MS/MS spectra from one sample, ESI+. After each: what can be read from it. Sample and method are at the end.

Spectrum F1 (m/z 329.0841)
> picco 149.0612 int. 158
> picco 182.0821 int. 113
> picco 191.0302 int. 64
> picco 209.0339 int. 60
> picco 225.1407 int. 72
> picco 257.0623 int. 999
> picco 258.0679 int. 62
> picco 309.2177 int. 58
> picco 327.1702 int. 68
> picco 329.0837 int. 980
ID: Composition C12H18NaO9+; not identified further. Another ion of the same compound would help confirm this. Retention 4.0 min.

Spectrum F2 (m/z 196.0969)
> picco 110.0718 int. 115
> picco 118.0659 int. 93
> picco 122.0588 int. 132
> picco 122.0919 int. 88
> picco 123.0408 int. 105
> picco 132.0806 int. 204
> picco 136.0750 int. 278
> picco 138.0666 int. 493
> picco 139.1219 int. 122
> picco 150.0918 int. 999 C9H12NO+ (CH2O2 lost)
ID: Best ion formula, uncertain: C10H14NO3+. Another ion of the same compound would help confirm this. (p = 0.87). Retention 4.0 min.

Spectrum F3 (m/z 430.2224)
> picco 123.0438 int. 97 C7H7O2+
> picco 163.0754 int. 224 C10H11O2+
> picco 165.0551 int. 56 C9H9O3+
> picco 191.0708 int. 392 C11H11O3+
> picco 193.0846 int. 52
> picco 260.1616 int. 87
> picco 278.1750 int. 999 C16H24NO3+
> picco 279.1778 int. 206
> picco 412.2122 int. 90 C24H30NO5+ (H2O lost)
> picco 430.2214 int. 302 C24H32NO6+ (precursor)
ID: C24H32NO6+; most likely C24H31NO6 as [M+H]+. No structure assigned. (p = 0.82). Retention 4.0 min.

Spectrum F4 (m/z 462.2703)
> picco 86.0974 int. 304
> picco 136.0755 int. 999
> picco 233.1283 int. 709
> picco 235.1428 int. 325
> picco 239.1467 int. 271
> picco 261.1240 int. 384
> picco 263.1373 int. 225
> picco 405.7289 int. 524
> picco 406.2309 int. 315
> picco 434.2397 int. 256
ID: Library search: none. No confident formula. Precursor loses C2H4 to 434.2397. Retention 4.1 min.

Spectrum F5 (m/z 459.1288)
> picco 123.0428 int. 24
> picco 193.0487 int. 64
> picco 255.0139 int. 31
> picco 255.0646 int. 999 C15H11O4+
> picco 256.0690 int. 182
> picco 299.0931 int. 227 C17H15O5+
> picco 300.0930 int. 24
> picco 457.2312 int. 24
ID: C23H23O10+; most likely C23H22O10 as [M+H]+. No structure assigned. (p = 0.71). Retention 4.2 min.
Candidates, with the chance of each: CC(=O)OCC1OC(Oc2cc(O)c3c(=O)cc(-c4ccccc4)oc3c2)C(O)C(O)C1O as [M+H]+: 11% | CC(=O)OCC1OC(Oc2cc3ccc(O)cc3[o+]c2-c2ccc(O)cc2)C(O)C(O)C1O as [M]+: 6% | other: 83%

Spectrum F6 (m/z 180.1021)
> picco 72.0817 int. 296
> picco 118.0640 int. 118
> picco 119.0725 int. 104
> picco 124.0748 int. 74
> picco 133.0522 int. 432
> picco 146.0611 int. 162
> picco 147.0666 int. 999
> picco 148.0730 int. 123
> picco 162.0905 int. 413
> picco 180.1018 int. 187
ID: Best ion formula, uncertain: C10H14NO2+. May be an in-source fragment. Retention 4.2 min.

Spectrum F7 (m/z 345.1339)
> picco 119.0513 int. 54
> picco 123.0439 int. 303 C7H7O2+
> picco 147.0434 int. 232 C9H7O2+
> picco 151.0385 int. 229 C8H7O3+
> picco 161.0603 int. 55 C10H9O2+
> picco 165.0547 int. 62 C9H9O3+
> picco 193.0857 int. 999 C11H13O3+
> picco 194.0901 int. 106
> picco 207.0650 int. 66 C11H11O4+
> picco 335.1239 int. 58
ID: C19H21O6+; most likely C19H20O6 as [M+H]+. No structure assigned. (p = 0.81). Retention 4.3 min.

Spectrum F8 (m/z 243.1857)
> picco 105.0705 int. 212 C8H9+
> picco 107.0483 int. 114
> picco 128.0722 int. 42
> picco 135.0919 int. 116 C8H11N2+
> picco 136.0994 int. 999 C8H12N2+•
> picco 137.1063 int. 176
> picco 140.0708 int. 74
> picco 196.1316 int. 97
> picco 197.1359 int. 44
> picco 243.1855 int. 139 C16H23N2+ (precursor)
ID: C16H23N2+; most likely C16H22N2 as [M+H]+. No structure assigned. (p = 0.76). Retention 4.5 min.

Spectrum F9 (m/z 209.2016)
> picco 97.0763 int. 129 C5H9N2+
> picco 110.0858 int. 65
> picco 123.0925 int. 93 C7H11N2+ (C6H14 lost)
> picco 124.1002 int. 132
> picco 139.1231 int. 999 C8H15N2+ (C5H10 lost)
> picco 140.1279 int. 72
> picco 149.1074 int. 76
> picco 167.1186 int. 355
> picco 167.1550 int. 223 C10H19N2+ (C3H6 lost)
> picco 209.2018 int. 951 C13H25N2+ (precursor)
ID: C13H25N2+; most likely C13H24N2 as [M+H]+. No structure assigned. (p = 0.79). Retention 4.5 min.

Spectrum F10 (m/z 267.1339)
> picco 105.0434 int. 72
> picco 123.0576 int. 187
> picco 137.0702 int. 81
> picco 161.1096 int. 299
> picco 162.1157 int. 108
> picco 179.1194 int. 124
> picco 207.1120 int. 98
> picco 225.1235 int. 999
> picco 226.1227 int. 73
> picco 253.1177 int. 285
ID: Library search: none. Tentative formulas, best first: C13H19N2O4+ 0.35. Precursor loses C2H2O to 225.1235. Retention 4.5 min.

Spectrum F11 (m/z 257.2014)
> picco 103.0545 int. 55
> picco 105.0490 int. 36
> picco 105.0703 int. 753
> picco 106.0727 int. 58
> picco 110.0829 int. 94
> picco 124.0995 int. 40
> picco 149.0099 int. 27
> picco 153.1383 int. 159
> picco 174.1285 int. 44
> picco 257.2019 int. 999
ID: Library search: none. Tentative formulas, best first: C17H25N2+ 0.64. The first would be C17H24N2 as [M+H]+. Under C17H25N2+: fragments: 174.1285 C12H16N+, 153.1383 C9H17N2+, 105.0703 C8H9+, 103.0545 C8H7+. Retention 4.8 min.

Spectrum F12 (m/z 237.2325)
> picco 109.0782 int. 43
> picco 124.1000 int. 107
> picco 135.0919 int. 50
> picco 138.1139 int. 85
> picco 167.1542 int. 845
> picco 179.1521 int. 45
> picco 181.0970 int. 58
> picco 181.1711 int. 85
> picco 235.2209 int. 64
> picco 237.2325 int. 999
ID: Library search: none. Tentative formulas, best first: C15H29N2+ 0.20. Precursor loses C4H8 to 181.1711. Small ions: 167.1542 C10H19N2+. Retention 5.2 min.

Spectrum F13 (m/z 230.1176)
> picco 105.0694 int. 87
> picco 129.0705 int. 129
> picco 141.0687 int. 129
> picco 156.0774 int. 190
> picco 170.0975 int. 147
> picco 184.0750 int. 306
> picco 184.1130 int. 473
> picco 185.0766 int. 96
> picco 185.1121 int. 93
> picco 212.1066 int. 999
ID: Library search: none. No confident formula. Precursor loses H2O to 212.1066, CH2O2 to 184.1130, C2H6O to 184.0750, C2H4O2 to 170.0975. Small ions: 129.0705 C10H9+, 105.0694 C8H9+. Retention 5.3 min.

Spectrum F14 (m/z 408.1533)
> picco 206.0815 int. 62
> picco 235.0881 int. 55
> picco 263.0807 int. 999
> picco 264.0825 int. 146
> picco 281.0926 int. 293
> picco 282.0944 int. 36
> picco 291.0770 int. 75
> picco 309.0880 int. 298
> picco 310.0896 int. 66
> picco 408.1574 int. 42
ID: C22H22N3O5+; most likely C22H21N3O5 as [M+H]+. No structure assigned. Retention 5.6 min.

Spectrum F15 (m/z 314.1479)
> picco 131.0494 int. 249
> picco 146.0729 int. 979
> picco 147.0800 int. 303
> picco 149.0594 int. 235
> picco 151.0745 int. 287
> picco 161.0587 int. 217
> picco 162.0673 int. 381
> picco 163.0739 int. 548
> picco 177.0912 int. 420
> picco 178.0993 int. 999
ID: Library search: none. No confident formula. Retention 5.7 min.

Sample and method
Source given for the study: food metagenome
Acquired on: maXis
Study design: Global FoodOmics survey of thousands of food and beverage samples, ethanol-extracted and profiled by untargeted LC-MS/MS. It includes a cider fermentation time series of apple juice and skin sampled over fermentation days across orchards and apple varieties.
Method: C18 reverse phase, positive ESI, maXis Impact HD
Extract: ethanol-water
Material: food
Project: GFOP - Food - Plate1-26;28
Repository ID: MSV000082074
